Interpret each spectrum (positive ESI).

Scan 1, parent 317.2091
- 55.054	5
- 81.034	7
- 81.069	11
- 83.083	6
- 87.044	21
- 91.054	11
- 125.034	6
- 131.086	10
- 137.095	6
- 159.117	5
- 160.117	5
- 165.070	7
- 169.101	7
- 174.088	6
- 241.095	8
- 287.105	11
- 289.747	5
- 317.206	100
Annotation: Tentative composition C18H30NaO3+. (p = 0.66).
Chance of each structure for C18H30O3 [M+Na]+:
  8-(5-hexylfuran-2-yl)octanoic acid, CCCCCCc1ccc(CCCCCCCC(=O)O)o1 11%
  not listed 89%
Peak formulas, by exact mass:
  55.054: C4H7+
  81.034: C5H5O+
  81.069: C6H9+
  87.044: C4H7O2+
  91.054: C7H7+
  131.086: C10H11+
  137.095: C9H13O+
  159.117: C12H15+
  169.101: C13H13+
  317.206: precursor

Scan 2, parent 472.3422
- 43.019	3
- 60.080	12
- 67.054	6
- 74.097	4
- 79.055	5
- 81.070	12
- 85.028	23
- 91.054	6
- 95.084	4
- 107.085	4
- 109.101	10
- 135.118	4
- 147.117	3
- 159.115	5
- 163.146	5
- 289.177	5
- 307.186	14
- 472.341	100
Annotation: Tentative composition C29H46NO4+. (p = 0.57).
Peak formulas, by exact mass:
  43.019: C2H3O+
  60.080: C3H10N+
  67.054: C5H7+
  74.097: C4H12N+
  79.055: C6H7+
  81.070: C6H9+
  85.028: C4H5O2+
  91.054: C7H7+
  107.085: C8H11+
  109.101: C8H13+
  147.117: C11H15+
  472.341: precursor

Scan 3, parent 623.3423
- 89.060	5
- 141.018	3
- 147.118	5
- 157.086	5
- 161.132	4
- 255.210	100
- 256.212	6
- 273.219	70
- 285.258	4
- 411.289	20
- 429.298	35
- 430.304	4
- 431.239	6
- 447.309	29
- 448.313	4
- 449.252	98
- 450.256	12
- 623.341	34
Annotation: Ion C33H51O11+, likely [M+H]+ of C33H50O11; structure open. Class: Steroids and steroid derivatives. (p = 0.89).
Chance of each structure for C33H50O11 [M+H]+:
  CC1C2C(CC3C4CCC5CC(OC6OC(C(=O)O)C(O)C(O)C6O)CCC5(C)C4CCC32C)OC12CCC(C(=O)O)CO2 (in silico) 12%
  not listed 88%
Peak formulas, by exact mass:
  89.060: C4H9O2+
  157.086: C8H13O3+
  255.210: C19H27+
  285.258: C21H33+
  411.289: C27H39O3+
  429.298: C27H41O4+
  447.309: C27H43O5+
  449.252: C25H37O7+
  623.341: precursor

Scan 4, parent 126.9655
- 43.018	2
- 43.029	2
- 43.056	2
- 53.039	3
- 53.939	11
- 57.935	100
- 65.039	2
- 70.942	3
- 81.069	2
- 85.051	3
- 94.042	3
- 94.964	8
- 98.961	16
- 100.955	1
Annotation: Likely inorganic or metal-containing ion. (p = 0.80).

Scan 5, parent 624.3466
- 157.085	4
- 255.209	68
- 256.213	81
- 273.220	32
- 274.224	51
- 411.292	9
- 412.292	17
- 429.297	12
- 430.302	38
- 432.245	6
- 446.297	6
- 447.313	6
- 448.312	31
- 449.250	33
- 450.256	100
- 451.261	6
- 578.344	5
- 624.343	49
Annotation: Tentative composition C33H51O11+. What was isolated is the M+1 isotope of that ion.

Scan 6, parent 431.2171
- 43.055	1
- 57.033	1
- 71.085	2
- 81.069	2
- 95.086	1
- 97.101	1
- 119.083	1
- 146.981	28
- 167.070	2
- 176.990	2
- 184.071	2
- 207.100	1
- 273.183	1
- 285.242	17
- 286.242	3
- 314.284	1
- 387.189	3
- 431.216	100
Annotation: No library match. Formula candidates: C19H37NaO7P+ (score 0.16, explains 86%). Fragments with one fitting formula: 81.069 C6H9+, 71.085 C5H11+.

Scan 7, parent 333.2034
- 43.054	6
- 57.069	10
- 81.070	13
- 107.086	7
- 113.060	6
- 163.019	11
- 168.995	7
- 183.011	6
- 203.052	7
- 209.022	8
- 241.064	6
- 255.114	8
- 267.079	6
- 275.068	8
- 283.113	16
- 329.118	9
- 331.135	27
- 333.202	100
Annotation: Tentative composition C18H30NaO4+. This spectrum alone may not be enough to confirm it.

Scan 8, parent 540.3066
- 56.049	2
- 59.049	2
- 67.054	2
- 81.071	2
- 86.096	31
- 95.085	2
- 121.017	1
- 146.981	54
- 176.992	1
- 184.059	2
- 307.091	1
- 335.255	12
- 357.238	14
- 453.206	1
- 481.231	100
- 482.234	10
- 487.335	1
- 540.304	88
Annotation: Tentatively the lipid LPC 18:3 (C26H48NO7P, [M+Na]+). (p = 0.62).
Peak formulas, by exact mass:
  86.096: C5H12N+
  146.981: C2H5NaO4P+
  335.255: C19H36NaO3+
  481.231: C23H39NaO7P+ loss of C3H9N
  540.304: precursor

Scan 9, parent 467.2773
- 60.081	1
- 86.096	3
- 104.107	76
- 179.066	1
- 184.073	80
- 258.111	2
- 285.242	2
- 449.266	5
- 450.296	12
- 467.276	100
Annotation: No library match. Formula candidates: C24H39N2O7+ (score 0.15, explains 84%). Fragments with one fitting formula: 104.107 C5H14NO+.

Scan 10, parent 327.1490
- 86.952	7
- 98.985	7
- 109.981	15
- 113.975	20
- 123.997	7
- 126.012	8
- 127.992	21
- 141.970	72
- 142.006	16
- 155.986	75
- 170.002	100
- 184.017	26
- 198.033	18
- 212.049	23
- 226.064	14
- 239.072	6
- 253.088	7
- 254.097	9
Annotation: Likely iron adduct ion: FeC15H29NO3+. (p = 0.89).

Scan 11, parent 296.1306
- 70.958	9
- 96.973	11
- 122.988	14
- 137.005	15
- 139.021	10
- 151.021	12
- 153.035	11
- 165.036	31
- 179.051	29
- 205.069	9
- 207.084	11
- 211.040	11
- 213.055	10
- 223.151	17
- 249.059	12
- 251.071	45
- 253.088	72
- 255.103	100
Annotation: Likely iron adduct ion: FeC14H26NO2+. (p = 0.80).

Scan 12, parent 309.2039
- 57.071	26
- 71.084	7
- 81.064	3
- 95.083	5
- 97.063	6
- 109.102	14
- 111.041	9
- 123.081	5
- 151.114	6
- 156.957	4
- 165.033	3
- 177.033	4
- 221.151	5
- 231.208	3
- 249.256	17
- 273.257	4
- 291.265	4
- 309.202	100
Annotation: Tentative composition C16H30NaO4+. (p = 0.84).
Peak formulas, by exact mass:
  57.071: C4H9+
  97.063: C4H10NaO+
  109.102: C8H13+
  111.041: C4H8NaO2+
  123.081: C8H11O+
  221.151: C12H22NaO2+ loss of C4H8O2
  309.202: precursor

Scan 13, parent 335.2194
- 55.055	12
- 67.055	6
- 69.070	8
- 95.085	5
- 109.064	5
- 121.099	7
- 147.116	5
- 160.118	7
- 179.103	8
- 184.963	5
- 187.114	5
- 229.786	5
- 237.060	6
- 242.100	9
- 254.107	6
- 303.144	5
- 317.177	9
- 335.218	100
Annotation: Tentative composition C18H32NaO4+.

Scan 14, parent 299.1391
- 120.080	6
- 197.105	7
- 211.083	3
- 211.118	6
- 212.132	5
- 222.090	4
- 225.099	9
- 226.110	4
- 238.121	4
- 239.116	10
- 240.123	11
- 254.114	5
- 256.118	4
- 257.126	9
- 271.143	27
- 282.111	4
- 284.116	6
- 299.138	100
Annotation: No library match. No confident formula. Precursor loses NH3 to 282.111, CO to 271.143. Fragments with one fitting formula: 120.080 C8H10N+.

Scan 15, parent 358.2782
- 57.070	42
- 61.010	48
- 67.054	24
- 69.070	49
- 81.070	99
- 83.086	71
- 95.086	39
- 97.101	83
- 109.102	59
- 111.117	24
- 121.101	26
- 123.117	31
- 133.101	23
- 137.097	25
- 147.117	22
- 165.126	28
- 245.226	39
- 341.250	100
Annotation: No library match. Formula candidates: C20H40NO2S+ (score 0.84, explains 82%). If right, neutral C20H39NO2S, [M+H]+. Assuming C20H40NO2S+: peaks explained: 341.250 C20H37O2S+, 245.226 C18H29+, 147.117 C11H15+, 133.101 C10H13+, 123.117 C9H15+, 121.101 C9H13+, 111.117 C8H15+, 97.101 C7H13+, 95.086 C7H11+, 83.086 C6H11+, 81.070 C6H9+, 69.070 C5H9+, 67.054 C5H7+, 61.010 C2H5S+, 57.070 C4H9+. Precursor loses NH3 to 341.250.

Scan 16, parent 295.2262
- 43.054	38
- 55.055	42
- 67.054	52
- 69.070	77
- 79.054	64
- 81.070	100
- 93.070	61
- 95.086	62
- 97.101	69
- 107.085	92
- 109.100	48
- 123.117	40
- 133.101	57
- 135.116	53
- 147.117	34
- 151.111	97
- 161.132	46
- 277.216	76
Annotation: Tentatively the lipid FA 18:3;O (C18H30O3, [M+H]+). (p = 0.54).
Peak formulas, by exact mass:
  43.054: C3H7+
  55.055: C4H7+
  67.054: C5H7+
  69.070: C5H9+
  79.054: C6H7+
  81.070: C6H9+
  93.070: C7H9+
  97.101: C7H13+
  107.085: C8H11+
  109.100: C8H13+
  123.117: C9H15+
  133.101: C10H13+
  135.116: C10H15+
  147.117: C11H15+
  151.111: C10H15O+
  161.132: C12H17+
  277.216: C18H29O2+ loss of H2O

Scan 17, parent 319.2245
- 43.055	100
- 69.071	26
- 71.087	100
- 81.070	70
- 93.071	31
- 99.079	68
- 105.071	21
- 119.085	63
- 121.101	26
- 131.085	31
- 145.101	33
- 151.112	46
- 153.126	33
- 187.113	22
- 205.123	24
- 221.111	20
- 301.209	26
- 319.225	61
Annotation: Tentative composition C18H32NaO3+.

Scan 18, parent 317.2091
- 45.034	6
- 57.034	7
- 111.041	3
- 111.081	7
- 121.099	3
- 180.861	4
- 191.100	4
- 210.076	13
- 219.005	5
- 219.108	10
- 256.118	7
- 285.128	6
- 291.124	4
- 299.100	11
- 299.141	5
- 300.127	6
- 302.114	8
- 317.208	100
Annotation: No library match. No confident formula. Fragments with one fitting formula: 111.081 C7H11O+, 57.034 C3H5O+.

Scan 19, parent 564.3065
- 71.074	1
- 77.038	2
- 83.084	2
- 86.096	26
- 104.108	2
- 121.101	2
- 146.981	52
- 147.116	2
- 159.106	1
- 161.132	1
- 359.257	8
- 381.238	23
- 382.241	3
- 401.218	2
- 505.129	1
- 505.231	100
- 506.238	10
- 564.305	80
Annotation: Tentatively the lipid LPC 20:5 (C28H48NO7P, [M+Na]+). A better scan would help confirm this. (p = 0.52).
Peak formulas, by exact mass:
  86.096: C5H12N+
  146.981: C2H5NaO4P+
  359.257: C23H35O3+
  505.231: C25H39NaO7P+ loss of C3H9N
  564.305: precursor

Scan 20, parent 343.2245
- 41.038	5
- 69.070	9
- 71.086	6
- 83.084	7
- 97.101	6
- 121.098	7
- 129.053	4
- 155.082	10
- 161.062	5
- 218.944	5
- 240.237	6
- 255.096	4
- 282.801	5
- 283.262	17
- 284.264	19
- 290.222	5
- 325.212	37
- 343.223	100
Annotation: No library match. No confident formula. Precursor loses H2O to 325.212. Fragments with one fitting formula: 97.101 C7H13+, 71.086 C5H11+, 69.070 C5H9+, 41.038 C3H5+.

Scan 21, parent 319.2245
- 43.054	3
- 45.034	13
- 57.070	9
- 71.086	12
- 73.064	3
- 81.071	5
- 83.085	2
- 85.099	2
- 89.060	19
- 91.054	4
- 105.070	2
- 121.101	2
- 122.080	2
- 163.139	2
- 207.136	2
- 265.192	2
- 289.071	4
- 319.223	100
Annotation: Tentative composition C18H32NaO3+. (p = 0.84).
Peak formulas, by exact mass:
  43.054: C3H7+
  45.034: C2H5O+
  57.070: C4H9+
  71.086: C5H11+
  73.064: C4H9O+
  81.071: C6H9+
  83.085: C6H11+
  91.054: C7H7+
  105.070: C8H9+
  121.101: C9H13+
  207.136: C11H20NaO2+
  319.223: precursor

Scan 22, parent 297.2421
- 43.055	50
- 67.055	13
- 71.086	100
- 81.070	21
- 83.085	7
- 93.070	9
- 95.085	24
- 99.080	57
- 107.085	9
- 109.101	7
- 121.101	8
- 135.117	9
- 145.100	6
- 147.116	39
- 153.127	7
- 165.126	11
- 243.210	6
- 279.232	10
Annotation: Ion C18H33O3+, likely [M+H]+ of C18H32O3; structure open. Class: Fatty Acyls. (p = 0.82).
Peak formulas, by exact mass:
  43.055: C3H7+
  67.055: C5H7+
  71.086: C5H11+
  81.070: C6H9+
  83.085: C6H11+
  93.070: C7H9+
  95.085: C7H11+
  99.080: C6H11O+
  107.085: C8H11+
  109.101: C8H13+
  121.101: C9H13+
  135.117: C10H15+
  145.100: C11H13+
  147.116: C11H15+
  153.127: C10H17O+
  165.126: C11H17O+
  243.210: C18H27+ loss of 3 H2O
  279.232: C18H31O2+ loss of H2O

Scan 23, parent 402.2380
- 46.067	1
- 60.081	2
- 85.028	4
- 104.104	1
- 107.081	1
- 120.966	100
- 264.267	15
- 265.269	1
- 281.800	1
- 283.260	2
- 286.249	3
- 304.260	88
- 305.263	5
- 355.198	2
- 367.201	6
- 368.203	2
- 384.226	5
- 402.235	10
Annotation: The ion is C18H38NNaO5P+.

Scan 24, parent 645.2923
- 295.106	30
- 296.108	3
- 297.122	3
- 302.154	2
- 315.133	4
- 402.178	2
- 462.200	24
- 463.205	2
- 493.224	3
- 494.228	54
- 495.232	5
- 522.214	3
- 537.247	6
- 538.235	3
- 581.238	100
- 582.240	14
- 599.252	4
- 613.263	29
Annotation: Tentative composition C35H41N4O8+. Class: Tetrapyrroles and derivatives. (p = 0.62).
Peak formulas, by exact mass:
  295.106: C17H15N2O3+
  462.200: C26H28N3O5+
  494.228: C27H32N3O6+
  581.238: C33H33N4O6+ loss of C2H8O2
  613.263: C34H37N4O7+ loss of CH4O

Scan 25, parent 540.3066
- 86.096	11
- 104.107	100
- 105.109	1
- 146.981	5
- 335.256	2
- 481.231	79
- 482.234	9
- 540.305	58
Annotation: Ion C26H48NNaO7P+, likely [M+Na]+ of C26H48NO7P; structure open. Class: Glycerophospholipids. (p = 0.99).
Peak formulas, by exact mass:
  86.096: C5H12N+
  104.107: C5H14NO+
  146.981: C2H5NaO4P+
  481.231: C23H39NaO7P+ loss of C3H9N
  540.305: precursor

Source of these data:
Sample origin: Homo sapiens
Acquired on: 6545 Q-TOF LC/MS
Study: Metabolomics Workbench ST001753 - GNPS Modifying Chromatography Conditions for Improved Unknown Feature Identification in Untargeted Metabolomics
